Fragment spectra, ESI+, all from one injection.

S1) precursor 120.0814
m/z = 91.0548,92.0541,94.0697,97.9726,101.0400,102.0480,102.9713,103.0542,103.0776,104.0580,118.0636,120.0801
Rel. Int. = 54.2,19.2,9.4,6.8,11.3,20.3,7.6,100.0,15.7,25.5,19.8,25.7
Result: Precursor loses NH3 to 103.0542. Composition C8H10N+; not identified further. This scan alone may not settle the call. RT 34 s.

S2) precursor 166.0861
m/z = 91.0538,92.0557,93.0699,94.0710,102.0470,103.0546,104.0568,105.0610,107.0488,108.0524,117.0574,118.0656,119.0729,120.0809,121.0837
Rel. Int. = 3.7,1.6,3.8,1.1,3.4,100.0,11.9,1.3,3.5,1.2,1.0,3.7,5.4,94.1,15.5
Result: Tentatively Phenylalanine, NC(Cc1ccccc1)C(=O)O (C9H11NO2, [M+H]+). RT 34 s.
Possible structures for C9H11NO2 [M+H]+ (probability): Phenylalanine, NC(Cc1ccccc1)C(=O)O: 0.66 | not listed: 0.34

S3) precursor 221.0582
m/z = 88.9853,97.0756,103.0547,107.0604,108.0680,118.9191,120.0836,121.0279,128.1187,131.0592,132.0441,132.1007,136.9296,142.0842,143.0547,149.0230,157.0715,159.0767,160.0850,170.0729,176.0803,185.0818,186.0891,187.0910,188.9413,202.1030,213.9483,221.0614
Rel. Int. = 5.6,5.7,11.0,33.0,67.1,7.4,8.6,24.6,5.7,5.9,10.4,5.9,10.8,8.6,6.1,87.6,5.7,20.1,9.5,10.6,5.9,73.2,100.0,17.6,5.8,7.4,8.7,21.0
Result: Precursor loses HCl to 185.0818. C10H10ClN4+; most likely C10H9ClN4 as [M+H]+. No structure assigned. This scan alone may not settle the call. RT 34 s.

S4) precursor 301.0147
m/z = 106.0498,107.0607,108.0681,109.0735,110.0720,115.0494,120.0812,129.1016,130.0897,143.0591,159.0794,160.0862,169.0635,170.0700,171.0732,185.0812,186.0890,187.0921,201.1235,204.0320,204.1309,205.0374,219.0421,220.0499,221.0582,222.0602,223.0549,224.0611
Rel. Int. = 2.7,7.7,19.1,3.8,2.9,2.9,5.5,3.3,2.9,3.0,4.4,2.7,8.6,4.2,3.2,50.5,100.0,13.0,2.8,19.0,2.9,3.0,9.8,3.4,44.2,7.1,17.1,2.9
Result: Precursor loses SO3 to 221.0582. Tentative formulas, best first: C10H10ClN4O3S+ (70% of fragment height). RT 38 s.

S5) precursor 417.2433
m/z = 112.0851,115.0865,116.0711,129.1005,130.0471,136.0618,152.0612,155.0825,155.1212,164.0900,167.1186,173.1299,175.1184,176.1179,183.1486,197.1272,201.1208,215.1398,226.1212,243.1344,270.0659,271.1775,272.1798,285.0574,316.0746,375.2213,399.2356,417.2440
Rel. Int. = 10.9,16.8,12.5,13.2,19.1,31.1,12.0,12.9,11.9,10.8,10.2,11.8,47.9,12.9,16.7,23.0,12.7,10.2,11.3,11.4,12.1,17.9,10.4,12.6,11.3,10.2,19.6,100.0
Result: C17H33N6O6+; most likely C17H32N6O6 as [M+H]+. No structure assigned. Likely class: Polypeptides. This scan alone may not settle the call. RT 38 s.

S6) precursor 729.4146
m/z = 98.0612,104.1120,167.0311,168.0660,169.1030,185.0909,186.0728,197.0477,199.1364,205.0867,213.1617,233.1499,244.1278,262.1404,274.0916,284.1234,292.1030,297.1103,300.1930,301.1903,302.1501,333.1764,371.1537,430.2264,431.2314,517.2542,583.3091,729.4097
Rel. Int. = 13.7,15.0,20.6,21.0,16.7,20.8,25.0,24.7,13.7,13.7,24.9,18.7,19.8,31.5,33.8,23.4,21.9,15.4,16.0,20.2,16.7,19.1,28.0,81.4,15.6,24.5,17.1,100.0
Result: C32H57N8O11+; most likely C32H56N8O11 as [M+H]+. No structure assigned. This scan alone may not settle the call. RT 54 s.
Possible structures for C32H56N8O11 [M+H]+ (probability): CC(C)CC(NC(=O)C(N)C(C)C)C(=O)NC(CO)C(=O)N1CCCC1C(=O)NC(C)C(=O)NC(CC(=O)O)C(=O)NC(CCCCN)C(=O)O: 0.30 | not listed: 0.70

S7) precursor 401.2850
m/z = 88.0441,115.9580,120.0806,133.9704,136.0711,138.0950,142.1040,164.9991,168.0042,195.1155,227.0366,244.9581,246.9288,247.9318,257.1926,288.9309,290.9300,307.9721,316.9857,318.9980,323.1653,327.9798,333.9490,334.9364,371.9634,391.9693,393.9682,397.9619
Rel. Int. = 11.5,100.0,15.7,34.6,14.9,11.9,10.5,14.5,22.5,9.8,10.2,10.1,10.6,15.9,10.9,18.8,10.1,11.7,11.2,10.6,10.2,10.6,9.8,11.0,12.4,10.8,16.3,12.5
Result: No confident match or formula. RT 96 s.

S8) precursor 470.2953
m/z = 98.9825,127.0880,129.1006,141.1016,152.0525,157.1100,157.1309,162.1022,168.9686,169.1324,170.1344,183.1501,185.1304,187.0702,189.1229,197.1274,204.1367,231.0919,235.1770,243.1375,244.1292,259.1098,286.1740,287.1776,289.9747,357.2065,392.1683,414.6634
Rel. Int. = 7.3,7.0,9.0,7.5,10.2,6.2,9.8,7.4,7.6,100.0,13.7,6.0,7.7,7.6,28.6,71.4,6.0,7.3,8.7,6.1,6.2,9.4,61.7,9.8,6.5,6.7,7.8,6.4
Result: C22H40N5O6+; most likely C22H39N5O6 as [M+H]+. No structure assigned. Likely class: Polypeptides. RT 142 s.
Possible structures for C22H39N5O6 [M+H]+ (probability): CC(C)CC(N)C(=O)NC(C)C(=O)N1CCCC1C(=O)NC(C(=O)NC(C)C(=O)O)C(C)C (in silico): 0.07 | CCC(C)C(N)C(=O)NC(C)C(=O)N1CCCC1C(=O)NC(C(=O)NC(C)C(=O)O)C(C)C (in silico): 0.06 | CC(C)CC(=O)NC(CCN)C(=O)N1CCCC1C(=O)NC(C(=O)NC(C)C(=O)O)C(C)C (in silico): 0.03 | not listed: 0.84

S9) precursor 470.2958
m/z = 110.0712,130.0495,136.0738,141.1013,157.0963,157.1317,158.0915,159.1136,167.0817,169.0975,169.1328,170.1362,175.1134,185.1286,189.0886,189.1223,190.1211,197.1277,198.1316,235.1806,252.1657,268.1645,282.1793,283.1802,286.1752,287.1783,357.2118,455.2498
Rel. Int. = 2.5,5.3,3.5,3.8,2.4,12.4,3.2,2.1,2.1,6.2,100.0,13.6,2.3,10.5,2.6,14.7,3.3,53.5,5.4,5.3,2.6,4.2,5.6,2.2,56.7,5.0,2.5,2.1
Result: C22H40N5O6+; most likely C22H39N5O6 as [M+H]+. No structure assigned. Likely class: Polypeptides. RT 157 s.
Possible structures for C22H39N5O6 [M+H]+ (probability): CC(C)CC(N)C(=O)NC(C)C(=O)N1CCCC1C(=O)NC(C(=O)NC(C)C(=O)O)C(C)C (in silico): 0.07 | CCC(C)C(N)C(=O)NC(C)C(=O)N1CCCC1C(=O)NC(C(=O)NC(C)C(=O)O)C(C)C (in silico): 0.06 | CC(C)CC(=O)NC(CCN)C(=O)N1CCCC1C(=O)NC(C(=O)NC(C)C(=O)O)C(C)C (in silico): 0.03 | not listed: 0.84

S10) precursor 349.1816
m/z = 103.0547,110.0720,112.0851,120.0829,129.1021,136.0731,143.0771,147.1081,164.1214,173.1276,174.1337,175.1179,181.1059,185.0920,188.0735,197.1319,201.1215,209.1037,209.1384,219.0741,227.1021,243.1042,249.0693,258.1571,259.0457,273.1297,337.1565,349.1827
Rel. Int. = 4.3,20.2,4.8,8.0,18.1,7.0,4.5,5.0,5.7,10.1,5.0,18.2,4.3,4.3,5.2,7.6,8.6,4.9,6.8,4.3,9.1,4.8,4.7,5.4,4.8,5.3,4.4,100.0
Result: Small ions: 103.0547 C8H7+. RT 158 s.

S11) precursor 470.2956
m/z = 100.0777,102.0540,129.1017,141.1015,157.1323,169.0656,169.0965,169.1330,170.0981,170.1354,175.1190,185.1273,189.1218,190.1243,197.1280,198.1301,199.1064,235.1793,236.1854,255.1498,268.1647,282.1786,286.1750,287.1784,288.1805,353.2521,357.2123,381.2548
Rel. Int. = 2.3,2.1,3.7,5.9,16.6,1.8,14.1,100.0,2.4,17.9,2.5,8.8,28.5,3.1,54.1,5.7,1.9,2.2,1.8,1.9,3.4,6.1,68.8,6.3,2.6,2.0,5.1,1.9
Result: C22H40N5O6+; most likely C22H39N5O6 as [M+H]+. No structure assigned. Likely class: Polypeptides. RT 159 s.
Possible structures for C22H39N5O6 [M+H]+ (probability): CC(C)CC(N)C(=O)NC(C)C(=O)N1CCCC1C(=O)NC(C(=O)NC(C)C(=O)O)C(C)C (in silico): 0.07 | CCC(C)C(N)C(=O)NC(C)C(=O)N1CCCC1C(=O)NC(C(=O)NC(C)C(=O)O)C(C)C (in silico): 0.06 | CC(C)CC(=O)NC(CCN)C(=O)N1CCCC1C(=O)NC(C(=O)NC(C)C(=O)O)C(C)C (in silico): 0.03 | not listed: 0.84

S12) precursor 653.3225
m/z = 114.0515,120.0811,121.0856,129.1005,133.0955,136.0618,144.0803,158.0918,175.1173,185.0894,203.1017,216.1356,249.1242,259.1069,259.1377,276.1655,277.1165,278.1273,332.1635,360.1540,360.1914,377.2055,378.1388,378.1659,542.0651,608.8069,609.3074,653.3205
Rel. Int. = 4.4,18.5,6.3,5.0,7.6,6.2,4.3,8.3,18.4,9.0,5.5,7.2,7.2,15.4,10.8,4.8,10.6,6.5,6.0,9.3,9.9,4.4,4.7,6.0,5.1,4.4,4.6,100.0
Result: Small ions: 144.0803 C10H10N+. RT 159 s.

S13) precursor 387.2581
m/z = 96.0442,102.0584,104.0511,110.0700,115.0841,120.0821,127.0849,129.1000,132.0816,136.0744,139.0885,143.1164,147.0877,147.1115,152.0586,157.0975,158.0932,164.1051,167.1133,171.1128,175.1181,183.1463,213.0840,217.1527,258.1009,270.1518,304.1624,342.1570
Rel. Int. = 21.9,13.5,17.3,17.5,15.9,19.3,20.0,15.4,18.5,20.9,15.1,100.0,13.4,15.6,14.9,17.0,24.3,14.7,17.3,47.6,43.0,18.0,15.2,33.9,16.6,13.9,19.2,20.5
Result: Ion formula probably C18H35N4O5+. This scan alone may not settle the call. RT 164 s.

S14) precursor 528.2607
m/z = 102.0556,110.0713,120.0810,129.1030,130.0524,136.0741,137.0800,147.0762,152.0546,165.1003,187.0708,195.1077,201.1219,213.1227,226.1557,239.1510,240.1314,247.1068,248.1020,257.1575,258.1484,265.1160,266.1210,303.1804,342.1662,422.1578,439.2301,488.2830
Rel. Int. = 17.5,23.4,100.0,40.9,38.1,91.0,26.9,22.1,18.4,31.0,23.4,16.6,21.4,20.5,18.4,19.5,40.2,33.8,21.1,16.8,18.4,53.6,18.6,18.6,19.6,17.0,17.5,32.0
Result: Small ions: 102.0556 C4H8NO2+. RT 169 s.

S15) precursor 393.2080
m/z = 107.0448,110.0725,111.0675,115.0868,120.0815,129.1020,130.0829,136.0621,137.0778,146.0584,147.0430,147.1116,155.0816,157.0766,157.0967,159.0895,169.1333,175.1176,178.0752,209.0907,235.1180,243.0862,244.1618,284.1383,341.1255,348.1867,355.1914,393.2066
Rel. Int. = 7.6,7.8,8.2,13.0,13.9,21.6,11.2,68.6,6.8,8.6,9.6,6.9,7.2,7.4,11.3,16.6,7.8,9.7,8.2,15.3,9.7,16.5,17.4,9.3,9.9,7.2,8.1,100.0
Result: Precursor loses CH3NO to 348.1867. Small ions: 147.1116 C6H15N2O2+, 115.0868 C5H11N2O+. RT 172 s.

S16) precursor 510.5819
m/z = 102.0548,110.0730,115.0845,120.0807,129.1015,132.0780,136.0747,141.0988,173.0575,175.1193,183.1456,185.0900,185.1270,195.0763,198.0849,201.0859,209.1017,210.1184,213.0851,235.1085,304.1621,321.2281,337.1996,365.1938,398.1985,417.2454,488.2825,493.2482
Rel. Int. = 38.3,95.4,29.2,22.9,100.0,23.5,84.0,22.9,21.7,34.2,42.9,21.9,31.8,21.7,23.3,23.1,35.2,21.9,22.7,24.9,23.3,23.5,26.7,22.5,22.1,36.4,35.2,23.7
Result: Small ions: 102.0548 C4H8NO2+. RT 178 s.

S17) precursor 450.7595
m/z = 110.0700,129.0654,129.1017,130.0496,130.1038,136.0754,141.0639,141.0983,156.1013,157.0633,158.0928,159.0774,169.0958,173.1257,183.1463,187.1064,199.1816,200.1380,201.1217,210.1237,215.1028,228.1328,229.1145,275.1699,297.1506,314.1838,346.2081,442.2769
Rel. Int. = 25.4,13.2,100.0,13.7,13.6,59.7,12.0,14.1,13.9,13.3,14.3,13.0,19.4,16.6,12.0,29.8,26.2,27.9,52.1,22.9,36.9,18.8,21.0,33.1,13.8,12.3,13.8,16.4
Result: Small ions: 130.0496 C5H8NO3+. RT 182 s.

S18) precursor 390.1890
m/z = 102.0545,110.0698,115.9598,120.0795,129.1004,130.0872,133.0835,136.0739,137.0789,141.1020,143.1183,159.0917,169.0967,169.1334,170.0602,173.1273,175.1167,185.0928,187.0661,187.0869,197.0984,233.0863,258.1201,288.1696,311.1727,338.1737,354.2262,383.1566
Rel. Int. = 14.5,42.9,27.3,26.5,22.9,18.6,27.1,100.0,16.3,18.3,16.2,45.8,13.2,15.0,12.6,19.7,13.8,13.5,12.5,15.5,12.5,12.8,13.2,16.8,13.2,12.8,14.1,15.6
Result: Small ions: 143.1183 C7H15N2O+, 102.0545 C4H8NO2+. RT 182 s.

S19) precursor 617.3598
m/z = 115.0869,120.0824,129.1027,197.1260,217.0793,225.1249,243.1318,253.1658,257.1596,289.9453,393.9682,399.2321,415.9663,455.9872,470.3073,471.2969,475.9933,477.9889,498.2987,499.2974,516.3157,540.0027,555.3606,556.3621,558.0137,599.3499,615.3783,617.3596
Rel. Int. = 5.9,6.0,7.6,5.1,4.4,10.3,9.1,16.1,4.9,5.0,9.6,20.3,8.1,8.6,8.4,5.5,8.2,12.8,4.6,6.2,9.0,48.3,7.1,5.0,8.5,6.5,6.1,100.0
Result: Precursor loses H2O to 599.3499. Ion formula probably C26H49N8O9+. This scan alone may not settle the call. RT 185 s.

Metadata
Species: Homo sapiens
Mass spectrometer: maXis
Sample: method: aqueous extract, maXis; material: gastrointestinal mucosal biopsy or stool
Title: Human dataset
